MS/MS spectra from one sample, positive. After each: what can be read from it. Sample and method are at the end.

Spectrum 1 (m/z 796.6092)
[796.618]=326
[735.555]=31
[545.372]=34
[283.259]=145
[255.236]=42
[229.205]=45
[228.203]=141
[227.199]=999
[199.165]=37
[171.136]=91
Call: Ion C42H86NO12+, likely [M+NH4]+ of C42H82O12; structure open. A better scan would help confirm this. RT 543 s.
Candidates for C42H82O12 [M+NH4]+, with the chance of each: CCCCCCCCCCCCCCCC(=O)OCCOCCOCCOCCOCCOCCOCCOCCOCCOC(=O)CCCCCCC 24% | CCCCCCCCCCCC(=O)OCCOCCOCCOCCOCCOCCOCCOCCOCCOC(=O)CCCCCCCCCCC 21% | CCCCCCCCCCCCCCCC(=O)OCCOCCOCCOCCOCCOCCOCCOCCOCCOC(=O)C(CC)CCCC 3% | none of these 52%

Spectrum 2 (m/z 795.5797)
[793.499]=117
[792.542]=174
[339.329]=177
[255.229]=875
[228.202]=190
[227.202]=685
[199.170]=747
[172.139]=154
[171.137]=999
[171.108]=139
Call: Ion formula probably C42H83O13+. This ion alone may not settle the call. RT 515 s.

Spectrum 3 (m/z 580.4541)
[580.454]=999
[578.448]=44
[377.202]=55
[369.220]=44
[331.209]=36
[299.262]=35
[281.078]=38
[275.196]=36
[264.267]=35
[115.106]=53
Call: Ion formula probably C32H63NNaO6+. This ion alone may not settle the call. RT 517 s.

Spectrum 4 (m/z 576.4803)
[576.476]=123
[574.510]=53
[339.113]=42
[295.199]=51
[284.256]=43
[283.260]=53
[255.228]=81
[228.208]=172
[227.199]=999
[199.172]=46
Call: Tentatively CCCCCCCCCCCC(=O)OCCOCCOCCOCCOC(=O)CCCCCCCCCCC or a related isomer (C32H62O7, [M+NH4]+). Class: Glycerolipids. RT 553 s.
Candidates for C32H62O7 [M+NH4]+, with the chance of each: CCCCCCCCCCCC(=O)OCCOCCOCCOCCOC(=O)CCCCCCCCCCC 60% | none of these 40%

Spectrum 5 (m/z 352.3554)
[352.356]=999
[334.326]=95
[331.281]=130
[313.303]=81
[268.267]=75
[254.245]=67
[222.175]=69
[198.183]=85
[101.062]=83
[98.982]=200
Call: No confident match or formula. RT 498 s.

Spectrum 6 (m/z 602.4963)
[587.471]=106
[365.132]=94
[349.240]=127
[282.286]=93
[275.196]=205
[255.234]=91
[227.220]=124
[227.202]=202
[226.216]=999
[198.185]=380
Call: The ion is C34H68NO7+. A better scan would help confirm this. RT 515 s.

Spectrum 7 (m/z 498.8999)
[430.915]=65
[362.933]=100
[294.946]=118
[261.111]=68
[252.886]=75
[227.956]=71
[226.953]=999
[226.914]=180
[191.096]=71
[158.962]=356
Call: Likely inorganic or metal-containing ion. A better scan would help confirm this. RT 594 s.

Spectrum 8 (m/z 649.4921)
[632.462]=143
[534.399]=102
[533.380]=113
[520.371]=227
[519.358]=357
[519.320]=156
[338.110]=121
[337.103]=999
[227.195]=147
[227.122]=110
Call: Candidate ion formulas, none certain: C34H70N2O7P+ 0.24. RT 567 s.

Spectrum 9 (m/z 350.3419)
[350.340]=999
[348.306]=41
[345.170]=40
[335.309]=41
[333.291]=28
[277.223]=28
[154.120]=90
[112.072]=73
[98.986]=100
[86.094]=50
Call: Ion formula probably C23H44NO+. RT 513 s.

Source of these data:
Organism: Homo sapiens
Mass spectrometer: maXis
This injection: extract: 80% methanol; method: reverse phase C18, positive ESI, maXis II; treatment: decomposition of donor body outdoors; material: skin swab; clinical group: deceased
Data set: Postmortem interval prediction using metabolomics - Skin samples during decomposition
